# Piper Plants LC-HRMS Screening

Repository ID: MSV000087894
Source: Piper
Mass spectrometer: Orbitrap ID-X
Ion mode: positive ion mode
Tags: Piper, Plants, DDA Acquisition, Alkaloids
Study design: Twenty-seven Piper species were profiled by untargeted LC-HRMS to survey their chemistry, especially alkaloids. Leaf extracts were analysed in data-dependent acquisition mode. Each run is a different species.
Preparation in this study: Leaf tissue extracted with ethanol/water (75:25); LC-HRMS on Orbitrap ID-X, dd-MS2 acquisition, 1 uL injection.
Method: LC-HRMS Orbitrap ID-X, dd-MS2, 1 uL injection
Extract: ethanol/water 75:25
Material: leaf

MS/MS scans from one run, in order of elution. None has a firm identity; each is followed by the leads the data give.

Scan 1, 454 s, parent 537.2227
98.060,0.43 "C5H8NO+"
205.049,0.47 "C11H9O4+"
234.112,0.04 "C13H16NO3+"
245.044,0.05 "C13H9O5+"
276.123,1.00 "C15H18NO4+"
286.107,0.05 "C16H16NO4+"
314.102,0.15 "C17H16NO5+"
337.070,0.17 "C19H13O6+"
349.070,0.06 "C20H13O6+ (loss of C9H20N2O2)"
352.057,0.07
367.080,0.20 "C20H15O7+ (loss of C9H18N2O)"
395.076,0.04 "C21H15O8+ (loss of C8H18N2)"
420.144,0.06 "C24H22NO6+ (loss of C5H11NO2)"
438.155,0.07 "C24H24NO7+ (loss of C5H9NO)"
Annotation?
Likely formula C29H32N2O8 ([M+H]+, ion C29H33N2O8+). Class: Benzodioxoles. Estimated probability 0.85.

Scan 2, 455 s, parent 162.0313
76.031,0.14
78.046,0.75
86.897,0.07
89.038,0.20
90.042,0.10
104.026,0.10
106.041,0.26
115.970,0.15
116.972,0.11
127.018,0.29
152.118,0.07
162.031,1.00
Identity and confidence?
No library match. No confident formula. Losses from the precursor: C3H2O3 to 76.031. Low-mass fragments fit 89.038 C7H5+.

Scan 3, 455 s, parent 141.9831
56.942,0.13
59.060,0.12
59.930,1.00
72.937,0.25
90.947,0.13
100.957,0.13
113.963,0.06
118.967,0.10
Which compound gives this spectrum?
Likely inorganic or metal-containing ion. Estimated probability 0.80.

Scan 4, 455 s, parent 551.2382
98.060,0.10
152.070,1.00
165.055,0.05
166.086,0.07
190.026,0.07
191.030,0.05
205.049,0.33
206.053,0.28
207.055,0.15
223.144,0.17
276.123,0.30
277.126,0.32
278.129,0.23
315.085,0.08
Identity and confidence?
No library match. No confident formula. Low-mass fragments fit 166.086 C9H12NO2+, 152.070 C8H10NO2+, 98.060 C5H8NO+.

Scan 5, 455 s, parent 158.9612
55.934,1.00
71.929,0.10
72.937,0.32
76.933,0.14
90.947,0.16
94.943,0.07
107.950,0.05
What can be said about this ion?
Likely inorganic or metal-containing ion. Estimated probability 0.80.

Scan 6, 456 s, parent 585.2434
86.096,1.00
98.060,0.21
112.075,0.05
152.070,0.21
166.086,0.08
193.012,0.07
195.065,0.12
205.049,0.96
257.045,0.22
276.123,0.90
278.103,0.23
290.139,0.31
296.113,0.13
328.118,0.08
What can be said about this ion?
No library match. No confident formula. Low-mass fragments fit 152.070 C8H10NO2+, 112.075 C6H10NO+, 98.060 C5H8NO+, 86.096 C5H12N+.

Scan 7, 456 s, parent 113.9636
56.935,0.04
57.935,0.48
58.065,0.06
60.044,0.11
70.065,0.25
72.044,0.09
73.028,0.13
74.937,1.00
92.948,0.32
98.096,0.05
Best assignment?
Likely inorganic or metal-containing ion. Estimated probability 0.80.

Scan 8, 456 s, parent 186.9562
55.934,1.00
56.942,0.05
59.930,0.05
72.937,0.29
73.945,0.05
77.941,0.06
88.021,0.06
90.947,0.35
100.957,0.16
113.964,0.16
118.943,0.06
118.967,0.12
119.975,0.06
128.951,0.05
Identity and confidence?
Likely inorganic or metal-containing ion. Estimated probability 0.80.

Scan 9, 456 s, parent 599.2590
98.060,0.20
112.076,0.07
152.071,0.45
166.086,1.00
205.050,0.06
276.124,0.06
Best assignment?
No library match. No confident formula. Low-mass fragments fit 166.086 C9H12NO2+, 152.071 C8H10NO2+, 112.076 C6H10NO+, 98.060 C5H8NO+.

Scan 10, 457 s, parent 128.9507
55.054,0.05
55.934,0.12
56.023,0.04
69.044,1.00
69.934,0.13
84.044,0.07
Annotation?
Tentative composition C2H3Cl2O2+. This spectrum alone may not be enough to confirm it. Some main peaks are unassigned, so the spectrum may be mixed.

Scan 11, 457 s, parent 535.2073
98.060,1.00 "C5H8NO+"
307.061,0.06
335.055,0.07 "C19H11O6+"
363.050,0.12 "C20H11O7+ (loss of C9H20N2O)"
389.127,0.04 "C26H17N2O2+ (loss of C3H14O6)"
405.122,0.24 "C26H17N2O3+ (loss of C3H14O5)"
464.134,0.07 "C25H22NO8+ (loss of C4H9N)"
What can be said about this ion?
Tentative composition C29H31N2O8+. Estimated probability 0.51.

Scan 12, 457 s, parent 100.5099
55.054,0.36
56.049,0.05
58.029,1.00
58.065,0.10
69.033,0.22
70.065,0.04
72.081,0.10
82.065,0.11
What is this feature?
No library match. No confident formula.

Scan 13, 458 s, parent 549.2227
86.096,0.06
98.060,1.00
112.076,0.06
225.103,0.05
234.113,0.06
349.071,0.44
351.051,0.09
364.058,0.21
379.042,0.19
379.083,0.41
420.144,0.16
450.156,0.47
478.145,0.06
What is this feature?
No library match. No confident formula. Low-mass fragments fit 112.076 C6H10NO+, 98.060 C5H8NO+, 86.096 C5H12N+.

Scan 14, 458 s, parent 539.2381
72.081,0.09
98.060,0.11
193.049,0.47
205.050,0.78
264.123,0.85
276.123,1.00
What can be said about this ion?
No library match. Formula candidates: C29H35N2O8+ (91% of fragment height). Low-mass fragments fit 98.060 C5H8NO+, 72.081 C4H10N+.

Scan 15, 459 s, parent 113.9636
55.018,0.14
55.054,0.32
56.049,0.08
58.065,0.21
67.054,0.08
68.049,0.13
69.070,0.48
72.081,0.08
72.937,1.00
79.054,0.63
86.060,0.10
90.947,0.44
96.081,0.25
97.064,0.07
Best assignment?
Likely iron adduct ion: FeC2H4NO+. A better scan would help confirm this. Estimated probability 0.95.

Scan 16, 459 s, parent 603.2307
152.070,0.18 "C8H10NO2+"
298.105,0.16 "C15H17NNaO4+"
313.092,0.05 "C14H17O8+"
328.115,1.00 "C16H19NNaO5+"
What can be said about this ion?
Likely formula C31H36N2O9 ([M+Na]+, ion C31H36N2NaO9+). Estimated probability 0.71.
Structure candidates for C31H36N2O9 [M+Na]+, most likely first: COc1cc2c(cc1C1C(C(=O)N3CCCC3)C(c3cc4c(c(OC)c3OC)OCO4)C1C(=O)N1CCCC1)OCO2, p=0.14; COc1cc2c(cc1C1C(C(=O)N3CCCC3)C(c3cc4c(cc3OC)OCO4)C1C(=O)N1CCC(OC)C1)OCO2, p=0.05; something else, p=0.81

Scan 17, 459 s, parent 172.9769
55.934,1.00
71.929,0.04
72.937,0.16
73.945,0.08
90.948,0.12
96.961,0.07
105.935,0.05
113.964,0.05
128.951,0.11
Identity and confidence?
Likely inorganic or metal-containing ion. Estimated probability 0.80.

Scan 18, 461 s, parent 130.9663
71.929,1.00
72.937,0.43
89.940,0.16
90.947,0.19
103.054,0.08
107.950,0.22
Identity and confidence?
Likely inorganic or metal-containing ion. Estimated probability 0.80.

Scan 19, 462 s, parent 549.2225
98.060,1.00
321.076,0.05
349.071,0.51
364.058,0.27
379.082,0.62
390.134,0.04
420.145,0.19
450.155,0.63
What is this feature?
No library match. Formula candidates: C30H33N2O8+ (100% of fragment height). Low-mass fragments fit 98.060 C5H8NO+.

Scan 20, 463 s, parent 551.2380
147.044,0.05 "C9H7O2+"
175.039,0.11 "C10H7O3+"
205.050,1.00 "C11H9O4+"
276.123,0.70 "C15H18NO4+"
Identity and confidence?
Likely formula C15H17NO4 ([2M+H]+, ion C30H35N2O8+). Class: Benzodioxoles. Another ion of the same compound would help confirm this. Estimated probability 0.85.

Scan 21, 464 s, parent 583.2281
98.060,1.00 "C5H8NO+"
152.070,0.19 "C8H10NO2+"
165.054,0.05 "C9H9O3+"
179.034,0.29 "C9H7O4+"
205.050,0.37 "C11H9O4+"
276.124,0.31 "C15H18NO4+"
288.123,0.06 "C16H18NO4+"
295.061,0.06 "C17H11O5+"
313.071,0.07 "C17H13O6+"
331.081,0.07 "C17H15O7+"
341.102,0.09 "C19H17O6+"
368.085,0.05
369.098,0.15
439.159,0.07 "C21H27O10+ (loss of C9H8N2)"
Best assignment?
Tentative composition C30H35N2O10+. Estimated probability 0.84.

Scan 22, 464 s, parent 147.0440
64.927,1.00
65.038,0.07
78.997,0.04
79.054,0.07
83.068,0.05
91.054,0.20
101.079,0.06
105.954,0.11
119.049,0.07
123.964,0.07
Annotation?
The ion is C9H7O2+. A better scan would help confirm this. Some main peaks are unassigned, so the spectrum may be mixed.

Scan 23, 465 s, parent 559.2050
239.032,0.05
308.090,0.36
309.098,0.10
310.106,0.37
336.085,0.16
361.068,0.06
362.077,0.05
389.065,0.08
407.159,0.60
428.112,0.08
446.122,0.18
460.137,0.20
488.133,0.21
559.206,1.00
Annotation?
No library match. Formula candidates: C29H32N2NaO8+ (91% of fragment height).

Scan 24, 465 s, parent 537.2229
98.060,0.94 "C5H8NO+"
217.049,0.39 "C12H9O4+"
245.044,0.30 "C13H9O5+"
288.123,0.52 "C16H18NO4+"
316.118,0.25 "C17H18NO5+"
337.070,0.25 "C19H13O6+"
338.073,0.50 "C14H14N2O8+•"
339.076,0.66
353.061,0.26
354.063,0.38
368.084,0.68
369.087,1.00
439.156,0.20
440.160,0.66 "C28H24O5+•"
What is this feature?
Likely formula C29H32N2O8 ([M+H]+, ion C29H33N2O8+). Class: Benzodioxoles. A better scan would help confirm this. Estimated probability 0.80.

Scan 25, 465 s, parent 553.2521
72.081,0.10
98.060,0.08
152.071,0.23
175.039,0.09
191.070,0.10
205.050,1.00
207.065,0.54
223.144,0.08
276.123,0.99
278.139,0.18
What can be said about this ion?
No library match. Formula candidates: C28H38N2NaO8+ (98% of fragment height). Low-mass fragments fit 152.071 C8H10NO2+, 98.060 C5H8NO+, 72.081 C4H10N+.

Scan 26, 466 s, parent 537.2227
72.081,0.26 "C4H10N+"
98.060,1.00 "C5H8NO+"
165.055,0.22 "C9H9O3+"
205.050,0.63 "C11H9O4+"
217.050,0.45 "C12H9O4+"
236.128,0.55 "C13H18NO3+"
245.045,0.30 "C13H9O5+"
264.123,0.74 "C14H18NO4+"
276.123,0.65 "C15H18NO4+"
288.124,0.58 "C16H18NO4+"
316.118,0.29 "C17H18NO5+"
339.077,0.21
369.090,0.39
440.164,0.28
What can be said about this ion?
Likely formula C29H32N2O8 ([M+H]+, ion C29H33N2O8+). A better scan would help confirm this. Estimated probability 0.77.

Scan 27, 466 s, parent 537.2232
72.081,0.27 "C4H10N+"
98.060,1.00 "C5H8NO+"
152.071,0.29 "C8H10NO2+"
165.055,0.22 "C9H9O3+"
193.050,0.22 "C10H9O4+"
205.050,0.80 "C11H9O4+"
217.050,0.26 "C12H9O4+"
236.129,0.62
264.123,0.97 "C14H18NO4+"
270.076,0.22 "C15H12NO4+"
276.123,0.91 "C15H18NO4+"
288.123,0.40 "C16H18NO4+"
369.092,0.25
440.166,0.19
Annotation?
Likely formula C29H32N2O8 ([M+H]+, ion C29H33N2O8+). A better scan would help confirm this. Estimated probability 0.74.

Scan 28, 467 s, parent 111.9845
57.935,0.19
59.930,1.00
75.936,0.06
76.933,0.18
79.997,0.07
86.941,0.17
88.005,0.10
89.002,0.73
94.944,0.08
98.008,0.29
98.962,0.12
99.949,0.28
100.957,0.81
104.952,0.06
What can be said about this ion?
Likely inorganic or metal-containing ion. Estimated probability 0.80.

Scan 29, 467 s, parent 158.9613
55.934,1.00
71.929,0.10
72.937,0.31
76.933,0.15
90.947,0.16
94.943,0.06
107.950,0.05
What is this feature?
Likely inorganic or metal-containing ion. Estimated probability 0.80.
